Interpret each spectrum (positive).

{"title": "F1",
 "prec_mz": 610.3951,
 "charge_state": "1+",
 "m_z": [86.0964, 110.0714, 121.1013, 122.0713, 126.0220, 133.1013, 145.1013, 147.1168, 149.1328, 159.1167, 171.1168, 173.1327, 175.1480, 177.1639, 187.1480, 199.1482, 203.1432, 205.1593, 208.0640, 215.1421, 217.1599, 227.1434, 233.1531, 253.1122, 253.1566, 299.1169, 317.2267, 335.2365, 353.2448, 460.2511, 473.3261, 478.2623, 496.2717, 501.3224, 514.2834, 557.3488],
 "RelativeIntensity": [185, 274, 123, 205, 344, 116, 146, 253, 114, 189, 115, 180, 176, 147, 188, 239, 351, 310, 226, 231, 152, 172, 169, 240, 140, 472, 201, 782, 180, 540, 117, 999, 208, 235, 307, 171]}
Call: By mass alone: 173.1327 C13H17+, 171.1168 C13H15+, 159.1167 C12H15+, 149.1328 C11H17+, 147.1168 C11H15+, 145.1013 C11H13+, 133.1013 C10H13+, 121.1013 C9H13+, 86.0964 C5H12N+. Possible markers: 86.0964 (leucine or isoleucine immonium). No formula scored well. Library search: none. Retention time: 3.2 min.

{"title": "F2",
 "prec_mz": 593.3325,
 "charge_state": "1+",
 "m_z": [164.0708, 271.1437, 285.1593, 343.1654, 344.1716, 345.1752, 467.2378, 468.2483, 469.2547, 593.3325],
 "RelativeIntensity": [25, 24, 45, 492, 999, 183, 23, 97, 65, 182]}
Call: C33H45N4O6+; most likely C33H44N4O6 as [M+H]+. No structure assigned. Likely class: Tetrapyrroles and derivatives. Confidence 0.74. Retention time: 3.3 min.
Possible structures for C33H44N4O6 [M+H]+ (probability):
  CCC1=C(C)C(Cc2[nH]c(C=C3N=C(CC4NC(=O)C(C)C4CC)C(C)=C3CCC(=O)O)c(CCC(=O)O)c2C)NC1=O (in silico) 16%
  something else 84%
Peak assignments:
  m/z 285.1593 C17H21N2O2+
  m/z 343.1654 C19H23N2O4+
  m/z 344.1716 C19H24N2O4+•
  m/z 468.2483 C26H34N3O5+
  m/z 593.3325 precursor

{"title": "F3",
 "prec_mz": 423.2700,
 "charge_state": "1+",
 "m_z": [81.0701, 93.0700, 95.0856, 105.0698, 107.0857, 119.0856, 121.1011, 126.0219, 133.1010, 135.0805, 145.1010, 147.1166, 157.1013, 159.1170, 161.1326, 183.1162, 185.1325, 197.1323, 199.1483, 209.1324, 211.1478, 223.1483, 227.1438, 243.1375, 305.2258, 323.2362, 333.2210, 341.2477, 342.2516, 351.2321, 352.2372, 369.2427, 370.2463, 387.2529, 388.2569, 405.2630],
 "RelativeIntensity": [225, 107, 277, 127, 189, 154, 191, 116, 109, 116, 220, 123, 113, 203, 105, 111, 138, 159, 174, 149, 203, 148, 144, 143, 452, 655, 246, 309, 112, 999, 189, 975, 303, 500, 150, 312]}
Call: By mass alone: 161.1326 C12H17+, 159.1170 C12H15+, 157.1013 C12H13+, 147.1166 C11H15+, 145.1010 C11H13+, 133.1010 C10H13+, 121.1011 C9H13+, 119.0856 C9H11+, 107.0857 C8H11+, 105.0698 C8H9+, 95.0856 C7H11+, 93.0700 C7H9+, 81.0701 C6H9+. No formula scored well. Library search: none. Retention time: 3.3 min.

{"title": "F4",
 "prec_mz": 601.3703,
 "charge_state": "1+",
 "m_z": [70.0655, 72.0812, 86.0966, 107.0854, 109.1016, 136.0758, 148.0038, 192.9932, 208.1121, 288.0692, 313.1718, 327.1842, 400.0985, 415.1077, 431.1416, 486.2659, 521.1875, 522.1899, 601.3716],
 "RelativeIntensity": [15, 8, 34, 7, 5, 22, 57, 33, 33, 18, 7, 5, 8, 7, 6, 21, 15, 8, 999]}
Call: By mass alone: 109.1016 C8H13+, 107.0854 C8H11+, 86.0966 C5H12N+, 72.0812 C4H10N+, 70.0655 C4H8N+. Possible markers: 86.0966 (leucine or isoleucine immonium), 70.0655 (proline immonium). No formula scored well. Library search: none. Retention time: 3.3 min.

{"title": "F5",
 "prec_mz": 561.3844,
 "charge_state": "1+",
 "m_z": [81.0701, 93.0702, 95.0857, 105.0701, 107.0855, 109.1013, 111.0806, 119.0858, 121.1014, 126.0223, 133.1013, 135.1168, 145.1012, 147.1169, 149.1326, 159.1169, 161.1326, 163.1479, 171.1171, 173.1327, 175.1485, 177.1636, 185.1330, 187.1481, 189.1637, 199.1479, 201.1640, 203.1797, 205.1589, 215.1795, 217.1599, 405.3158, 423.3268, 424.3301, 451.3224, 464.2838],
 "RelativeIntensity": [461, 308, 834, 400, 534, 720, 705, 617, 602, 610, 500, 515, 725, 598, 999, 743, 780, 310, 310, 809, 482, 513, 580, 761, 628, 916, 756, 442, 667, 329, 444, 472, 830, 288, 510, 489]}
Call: By mass alone: 173.1327 C13H17+, 171.1171 C13H15+, 163.1479 C12H19+, 161.1326 C12H17+, 159.1169 C12H15+, 149.1326 C11H17+, 147.1169 C11H15+, 145.1012 C11H13+, 135.1168 C10H15+, 133.1013 C10H13+, 121.1014 C9H13+, 119.0858 C9H11+, 109.1013 C8H13+, 107.0855 C8H11+, 105.0701 C8H9+, 95.0857 C7H11+, 93.0702 C7H9+, 81.0701 C6H9+. Candidate ion formulas, none certain: C39H49N2O+ (score 0.10, explains 95%). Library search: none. Retention time: 3.3 min.

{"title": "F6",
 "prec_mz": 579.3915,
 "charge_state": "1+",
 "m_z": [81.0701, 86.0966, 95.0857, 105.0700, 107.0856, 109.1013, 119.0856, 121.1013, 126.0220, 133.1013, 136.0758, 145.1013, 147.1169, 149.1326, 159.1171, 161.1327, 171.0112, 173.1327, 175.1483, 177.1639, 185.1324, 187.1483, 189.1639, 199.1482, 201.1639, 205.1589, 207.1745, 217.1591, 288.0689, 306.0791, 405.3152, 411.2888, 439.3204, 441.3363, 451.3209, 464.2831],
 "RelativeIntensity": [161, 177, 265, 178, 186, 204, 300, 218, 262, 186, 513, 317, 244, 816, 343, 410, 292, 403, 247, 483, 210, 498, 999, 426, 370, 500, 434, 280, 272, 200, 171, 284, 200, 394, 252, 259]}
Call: By mass alone: 173.1327 C13H17+, 161.1327 C12H17+, 159.1171 C12H15+, 149.1326 C11H17+, 147.1169 C11H15+, 145.1013 C11H13+, 133.1013 C10H13+, 121.1013 C9H13+, 119.0856 C9H11+, 109.1013 C8H13+, 107.0856 C8H11+, 105.0700 C8H9+, 95.0857 C7H11+, 86.0966 C5H12N+, 81.0701 C6H9+. Possible markers: 86.0966 (leucine or isoleucine immonium). No formula scored well. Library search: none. Retention time: 3.3 min.

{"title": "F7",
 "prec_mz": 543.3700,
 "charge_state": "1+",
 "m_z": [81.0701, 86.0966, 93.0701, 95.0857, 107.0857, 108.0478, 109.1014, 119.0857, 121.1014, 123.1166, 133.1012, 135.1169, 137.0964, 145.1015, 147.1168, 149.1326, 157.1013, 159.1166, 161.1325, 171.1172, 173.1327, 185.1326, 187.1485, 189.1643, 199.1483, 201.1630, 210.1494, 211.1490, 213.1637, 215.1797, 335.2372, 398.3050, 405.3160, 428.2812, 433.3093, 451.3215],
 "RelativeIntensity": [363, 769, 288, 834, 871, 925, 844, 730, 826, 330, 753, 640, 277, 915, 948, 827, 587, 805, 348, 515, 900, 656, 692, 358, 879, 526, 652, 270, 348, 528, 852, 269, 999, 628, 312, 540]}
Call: By mass alone: 173.1327 C13H17+, 171.1172 C13H15+, 161.1325 C12H17+, 159.1166 C12H15+, 157.1013 C12H13+, 149.1326 C11H17+, 147.1168 C11H15+, 145.1015 C11H13+, 135.1169 C10H15+, 133.1012 C10H13+, 123.1166 C9H15+, 121.1014 C9H13+, 119.0857 C9H11+, 109.1014 C8H13+, 107.0857 C8H11+, 95.0857 C7H11+, 93.0701 C7H9+, 86.0966 C5H12N+, 81.0701 C6H9+. Possible markers: 86.0966 (leucine or isoleucine immonium). No formula scored well. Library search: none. Retention time: 3.3 min.

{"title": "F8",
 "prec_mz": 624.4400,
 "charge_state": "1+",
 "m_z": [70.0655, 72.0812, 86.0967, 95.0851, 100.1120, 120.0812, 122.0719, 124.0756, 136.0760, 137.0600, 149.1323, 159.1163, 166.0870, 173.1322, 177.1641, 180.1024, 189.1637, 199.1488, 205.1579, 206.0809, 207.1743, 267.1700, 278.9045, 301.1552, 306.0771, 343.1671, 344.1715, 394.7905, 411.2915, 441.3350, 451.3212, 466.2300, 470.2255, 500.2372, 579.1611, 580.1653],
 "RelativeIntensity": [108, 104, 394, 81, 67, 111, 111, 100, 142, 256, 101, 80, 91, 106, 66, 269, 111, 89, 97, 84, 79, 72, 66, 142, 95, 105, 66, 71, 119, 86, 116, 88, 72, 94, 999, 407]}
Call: By mass alone: 173.1322 C13H17+, 159.1163 C12H15+, 149.1323 C11H17+, 136.0760 C8H10NO+, 120.0812 C8H10N+, 100.1120 C6H14N+, 95.0851 C7H11+, 86.0967 C5H12N+, 72.0812 C4H10N+, 70.0655 C4H8N+. Possible markers: 86.0967 (leucine or isoleucine immonium). No formula scored well. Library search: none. Retention time: 3.3 min.

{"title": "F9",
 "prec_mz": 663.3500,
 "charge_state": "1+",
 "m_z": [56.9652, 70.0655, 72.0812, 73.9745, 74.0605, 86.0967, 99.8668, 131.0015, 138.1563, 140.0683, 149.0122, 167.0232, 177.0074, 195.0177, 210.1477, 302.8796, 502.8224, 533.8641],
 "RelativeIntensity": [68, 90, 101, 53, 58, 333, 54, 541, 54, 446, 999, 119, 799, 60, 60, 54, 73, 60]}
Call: By mass alone: 86.0967 C5H12N+, 74.0605 C3H8NO+, 72.0812 C4H10N+, 70.0655 C4H8N+. Possible markers: 86.0967 (leucine or isoleucine immonium). No formula scored well. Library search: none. Retention time: 3.4 min.

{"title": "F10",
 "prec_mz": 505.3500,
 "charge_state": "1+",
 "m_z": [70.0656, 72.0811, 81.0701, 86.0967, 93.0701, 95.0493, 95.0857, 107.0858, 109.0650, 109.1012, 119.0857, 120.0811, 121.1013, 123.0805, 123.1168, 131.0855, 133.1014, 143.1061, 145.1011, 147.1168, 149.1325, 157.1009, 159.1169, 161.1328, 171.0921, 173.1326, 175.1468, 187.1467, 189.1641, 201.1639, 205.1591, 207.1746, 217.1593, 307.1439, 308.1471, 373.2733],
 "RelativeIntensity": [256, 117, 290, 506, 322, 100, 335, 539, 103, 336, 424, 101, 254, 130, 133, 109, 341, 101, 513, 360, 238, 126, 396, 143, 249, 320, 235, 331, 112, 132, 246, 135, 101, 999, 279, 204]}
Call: By mass alone: 173.1326 C13H17+, 161.1328 C12H17+, 159.1169 C12H15+, 157.1009 C12H13+, 149.1325 C11H17+, 147.1168 C11H15+, 145.1011 C11H13+, 133.1014 C10H13+, 131.0855 C10H11+, 123.1168 C9H15+, 121.1013 C9H13+, 120.0811 C8H10N+, 119.0857 C9H11+, 109.1012 C8H13+, 107.0858 C8H11+, 95.0857 C7H11+, 93.0701 C7H9+, 86.0967 C5H12N+, 81.0701 C6H9+, 72.0811 C4H10N+, 70.0656 C4H8N+. Possible markers: 86.0967 (leucine or isoleucine immonium), 70.0656 (proline immonium). No formula scored well. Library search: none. Retention time: 3.4 min.

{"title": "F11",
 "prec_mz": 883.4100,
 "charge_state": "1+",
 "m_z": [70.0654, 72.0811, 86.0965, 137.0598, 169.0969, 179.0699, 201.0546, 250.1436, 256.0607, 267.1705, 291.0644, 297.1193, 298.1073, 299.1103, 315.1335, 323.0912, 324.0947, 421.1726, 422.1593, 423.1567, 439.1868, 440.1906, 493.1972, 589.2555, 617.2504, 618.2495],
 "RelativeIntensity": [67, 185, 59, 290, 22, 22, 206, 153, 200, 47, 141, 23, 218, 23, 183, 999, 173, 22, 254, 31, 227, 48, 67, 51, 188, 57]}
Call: By mass alone: 86.0965 C5H12N+, 72.0811 C4H10N+, 70.0654 C4H8N+. No formula scored well. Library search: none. Retention time: 3.4 min.

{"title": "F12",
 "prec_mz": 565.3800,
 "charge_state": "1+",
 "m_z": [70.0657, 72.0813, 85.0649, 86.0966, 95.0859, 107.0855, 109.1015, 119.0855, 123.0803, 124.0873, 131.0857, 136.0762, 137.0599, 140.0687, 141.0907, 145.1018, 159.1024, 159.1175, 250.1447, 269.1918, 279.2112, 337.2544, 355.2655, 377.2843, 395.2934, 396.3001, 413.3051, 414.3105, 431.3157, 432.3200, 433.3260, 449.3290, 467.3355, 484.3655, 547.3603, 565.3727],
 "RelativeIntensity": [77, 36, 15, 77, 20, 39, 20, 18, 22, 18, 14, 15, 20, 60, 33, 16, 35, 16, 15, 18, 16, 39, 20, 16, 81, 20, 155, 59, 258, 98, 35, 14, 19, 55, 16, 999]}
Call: By mass alone: 159.1175 C12H15+, 159.1024 C8H15O3+, 145.1018 C11H13+, 136.0762 C8H10NO+, 131.0857 C10H11+, 119.0855 C9H11+, 109.1015 C8H13+, 107.0855 C8H11+, 95.0859 C7H11+, 86.0966 C5H12N+, 72.0813 C4H10N+, 70.0657 C4H8N+. Possible markers: 86.0966 (leucine or isoleucine immonium), 70.0657 (proline immonium). No formula scored well. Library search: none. Retention time: 3.4 min.

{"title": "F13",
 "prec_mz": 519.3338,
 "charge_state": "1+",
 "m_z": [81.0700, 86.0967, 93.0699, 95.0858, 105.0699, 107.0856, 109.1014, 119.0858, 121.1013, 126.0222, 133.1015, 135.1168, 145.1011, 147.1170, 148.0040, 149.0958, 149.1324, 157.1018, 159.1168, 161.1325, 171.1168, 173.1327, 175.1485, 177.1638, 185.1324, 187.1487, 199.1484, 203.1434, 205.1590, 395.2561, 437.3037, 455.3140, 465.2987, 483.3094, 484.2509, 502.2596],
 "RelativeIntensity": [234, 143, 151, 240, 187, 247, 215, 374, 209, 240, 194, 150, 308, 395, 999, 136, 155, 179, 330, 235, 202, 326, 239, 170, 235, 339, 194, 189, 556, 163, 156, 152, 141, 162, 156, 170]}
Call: By mass alone: 173.1327 C13H17+, 171.1168 C13H15+, 161.1325 C12H17+, 159.1168 C12H15+, 157.1018 C12H13+, 149.1324 C11H17+, 147.1170 C11H15+, 145.1011 C11H13+, 135.1168 C10H15+, 133.1015 C10H13+, 121.1013 C9H13+, 119.0858 C9H11+, 109.1014 C8H13+, 107.0856 C8H11+, 105.0699 C8H9+, 95.0858 C7H11+, 93.0699 C7H9+, 86.0967 C5H12N+, 81.0700 C6H9+. No formula scored well. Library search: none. Retention time: 3.4 min.

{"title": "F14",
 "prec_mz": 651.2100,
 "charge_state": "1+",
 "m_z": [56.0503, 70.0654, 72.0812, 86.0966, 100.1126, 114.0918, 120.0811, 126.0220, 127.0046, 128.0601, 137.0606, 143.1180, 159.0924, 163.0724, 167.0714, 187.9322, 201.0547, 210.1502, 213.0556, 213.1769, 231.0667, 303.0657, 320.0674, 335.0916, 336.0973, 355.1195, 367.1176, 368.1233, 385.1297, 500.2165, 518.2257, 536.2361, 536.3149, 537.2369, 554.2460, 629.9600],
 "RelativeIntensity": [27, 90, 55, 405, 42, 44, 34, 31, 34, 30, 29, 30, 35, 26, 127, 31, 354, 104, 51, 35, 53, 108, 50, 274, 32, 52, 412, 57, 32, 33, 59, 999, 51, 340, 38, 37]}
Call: By mass alone: 167.0714 C9H11O3+, 86.0966 C5H12N+, 72.0812 C4H10N+, 70.0654 C4H8N+. Possible markers: 86.0966 (leucine or isoleucine immonium). No formula scored well. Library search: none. Retention time: 3.4 min.

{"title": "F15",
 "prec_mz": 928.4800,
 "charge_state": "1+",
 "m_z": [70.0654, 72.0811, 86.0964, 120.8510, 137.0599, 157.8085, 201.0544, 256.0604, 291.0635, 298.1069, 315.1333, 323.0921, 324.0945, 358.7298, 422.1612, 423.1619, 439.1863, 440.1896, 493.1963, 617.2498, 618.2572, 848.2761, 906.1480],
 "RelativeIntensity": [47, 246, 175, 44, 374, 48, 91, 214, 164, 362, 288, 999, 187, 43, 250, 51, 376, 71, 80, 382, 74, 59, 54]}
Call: By mass alone: 86.0964 C5H12N+, 72.0811 C4H10N+. Possible markers: 86.0964 (leucine or isoleucine immonium). No formula scored well. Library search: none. Retention time: 3.4 min.

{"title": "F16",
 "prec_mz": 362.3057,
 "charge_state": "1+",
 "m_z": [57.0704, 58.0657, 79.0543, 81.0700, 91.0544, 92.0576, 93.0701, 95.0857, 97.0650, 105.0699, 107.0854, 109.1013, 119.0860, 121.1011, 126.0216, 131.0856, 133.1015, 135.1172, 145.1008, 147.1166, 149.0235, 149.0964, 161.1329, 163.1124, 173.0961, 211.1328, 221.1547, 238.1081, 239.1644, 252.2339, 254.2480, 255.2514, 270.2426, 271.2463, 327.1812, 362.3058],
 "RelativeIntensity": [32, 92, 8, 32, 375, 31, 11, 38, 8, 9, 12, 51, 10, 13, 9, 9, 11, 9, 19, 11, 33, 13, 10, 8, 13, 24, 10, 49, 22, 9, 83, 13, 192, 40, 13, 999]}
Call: Tentatively C[N+](C)(CCCCCCCCCCCCCC(=O)O)Cc1ccccc1 or a related isomer (C23H40NO2, [M]+). Confidence 0.51. Retention time: 3.4 min.
Possible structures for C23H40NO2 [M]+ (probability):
  C[N+](C)(CCCCCCCCCCCCCC(=O)O)Cc1ccccc1 23%
  something else 77%
Peak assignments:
  m/z 57.0704 C4H9+
  m/z 58.0657 C3H8N+
  m/z 81.0700 C6H9+
  m/z 91.0544 C7H7+
  m/z 95.0857 C7H11+
  m/z 109.1013 C8H13+
  m/z 145.1008 C11H13+
  m/z 254.2480 C16H32NO+
  m/z 270.2426 C16H32NO2+ (loss of C7H8)
  m/z 362.3058 precursor

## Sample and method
Organism or sample type: Mus musculus
Instrument: Q Exactive
Preparation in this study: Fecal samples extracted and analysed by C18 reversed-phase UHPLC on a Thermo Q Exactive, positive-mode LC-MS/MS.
Sample: method: C18 RP UHPLC, Q Exactive, positive mode; material: feces; time: day 4 of sleep disruption; strain: C57BL/6N; latitude and longitude as deposited: 42.06 N, 87.67 W; treatment: control (no sleep disruption); medium: high-fat diet
Dataset: ONR MouseStudy
Keywords: Sleep Disruption
